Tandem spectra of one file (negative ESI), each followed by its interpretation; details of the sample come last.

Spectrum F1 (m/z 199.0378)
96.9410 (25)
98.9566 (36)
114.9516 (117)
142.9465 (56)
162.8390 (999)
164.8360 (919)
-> Likely inorganic or metal-containing ion. Confidence 0.80.

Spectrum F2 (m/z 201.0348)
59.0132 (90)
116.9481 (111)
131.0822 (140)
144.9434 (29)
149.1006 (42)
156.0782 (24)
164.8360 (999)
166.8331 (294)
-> Likely inorganic or metal-containing ion. Confidence 0.80.

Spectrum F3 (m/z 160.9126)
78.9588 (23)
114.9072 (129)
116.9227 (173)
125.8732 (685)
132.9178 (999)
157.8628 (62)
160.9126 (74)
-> Likely inorganic or metal-containing ion. Confidence 0.80.

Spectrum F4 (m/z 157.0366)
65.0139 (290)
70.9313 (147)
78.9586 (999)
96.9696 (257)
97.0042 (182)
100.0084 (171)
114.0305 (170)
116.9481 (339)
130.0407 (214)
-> Best ion formula, uncertain: C4H5N4O3-. Some main peaks are unassigned, so the spectrum may be mixed.

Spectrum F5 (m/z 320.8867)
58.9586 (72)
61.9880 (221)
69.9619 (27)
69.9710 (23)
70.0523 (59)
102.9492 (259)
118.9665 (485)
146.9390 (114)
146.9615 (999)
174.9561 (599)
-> Likely inorganic or metal-containing ion. Confidence 0.80.

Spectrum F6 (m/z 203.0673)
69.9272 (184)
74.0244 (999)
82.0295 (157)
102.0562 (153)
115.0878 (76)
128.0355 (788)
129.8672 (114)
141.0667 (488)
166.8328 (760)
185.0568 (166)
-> Best ion formula, uncertain: C7H11N2O5-. The call may need more than this one scan. Confidence 0.77.
Peaks: 74.0244 = C2H4NO2-; 82.0295 = C4H4NO-; 102.0562 = C4H8NO2-; 115.0878 = C5H11N2O- (loss of C2O4); 128.0355 = C5H6NO3- (loss of C2H5NO2); 141.0667 = C6H9N2O2- (loss of CH2O3); 185.0568 = C7H9N2O4- (loss of H2O)

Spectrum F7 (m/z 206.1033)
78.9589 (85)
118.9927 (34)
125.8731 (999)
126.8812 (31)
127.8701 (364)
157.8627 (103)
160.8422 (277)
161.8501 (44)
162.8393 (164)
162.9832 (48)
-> Best ion formula, uncertain: C8H16NO5-. Some main peaks are unassigned, so the spectrum may be mixed.

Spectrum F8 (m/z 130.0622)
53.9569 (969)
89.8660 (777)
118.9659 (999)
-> Best ion formula, uncertain: C4H8N3O2-. Some main peaks are unassigned, so the spectrum may be mixed.

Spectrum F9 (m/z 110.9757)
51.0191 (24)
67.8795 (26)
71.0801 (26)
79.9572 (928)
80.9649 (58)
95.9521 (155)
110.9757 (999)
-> Likely Methyl bisulfate, COS(=O)(=O)O (CH4O4S, [M-H]-). Class: Organic sulfuric acids and derivatives. Confidence 0.81.
Peaks: 80.9649 = HO3S- (loss of CH2O); 110.9757 = precursor
Chance of each structure for CH4O4S [M-H]-: Methyl bisulfate, COS(=O)(=O)O: 0.81; none of these: 0.19

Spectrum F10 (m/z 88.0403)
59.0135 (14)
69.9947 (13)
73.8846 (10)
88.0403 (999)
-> Likely formula C3H7NO2 ([M-H]-, ion C3H6NO2-).

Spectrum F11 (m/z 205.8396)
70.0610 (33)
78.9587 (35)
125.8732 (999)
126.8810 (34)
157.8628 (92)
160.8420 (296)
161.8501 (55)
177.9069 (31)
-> Likely inorganic or metal-containing ion. Confidence 0.80.

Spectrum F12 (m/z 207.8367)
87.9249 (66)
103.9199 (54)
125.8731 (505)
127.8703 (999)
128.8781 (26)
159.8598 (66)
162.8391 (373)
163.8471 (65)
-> Likely inorganic or metal-containing ion. Confidence 0.80.

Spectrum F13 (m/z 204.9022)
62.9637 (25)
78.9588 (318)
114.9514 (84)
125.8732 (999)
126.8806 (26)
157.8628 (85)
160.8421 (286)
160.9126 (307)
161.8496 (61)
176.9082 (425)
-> Likely inorganic or metal-containing ion. Confidence 0.80.

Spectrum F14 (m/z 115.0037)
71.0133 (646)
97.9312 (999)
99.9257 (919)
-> Likely formula C4H4O4 ([M-H]-, ion C4H3O4-).

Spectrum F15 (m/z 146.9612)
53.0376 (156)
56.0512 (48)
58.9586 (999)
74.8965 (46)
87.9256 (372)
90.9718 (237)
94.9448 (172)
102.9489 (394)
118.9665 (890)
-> Likely inorganic or metal-containing ion. Confidence 0.80.
